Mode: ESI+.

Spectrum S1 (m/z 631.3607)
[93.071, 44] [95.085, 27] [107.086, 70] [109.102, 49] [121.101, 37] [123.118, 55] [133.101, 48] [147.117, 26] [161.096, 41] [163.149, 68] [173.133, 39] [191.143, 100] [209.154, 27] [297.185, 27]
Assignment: Ranked ion formulas (unconfirmed): C39H51O7+, score 0.85. The first would be C39H50O7 as [M+H]+. If C39H51O7+: peaks explained: 297.185 C20H25O2+, 209.154 C13H21O2+, 191.143 C13H19O+, 173.133 C13H17+, 163.149 C12H19+, 161.096 C11H13O+, 147.117 C11H15+, 133.101 C10H13+, 123.118 C9H15+, 109.102 C8H13+, 107.086 C8H11+, 95.085 C7H11+, 93.071 C7H9+. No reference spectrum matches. Retention time: 904 s.

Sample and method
Species: Sandwithia guyanensis
Acquired on: 6520 Quadrupole Time-of-Flight LC/MS
Preparation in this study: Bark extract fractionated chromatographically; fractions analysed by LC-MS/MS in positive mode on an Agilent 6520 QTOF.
Sample metadata: fraction: F6; material: bark
Project: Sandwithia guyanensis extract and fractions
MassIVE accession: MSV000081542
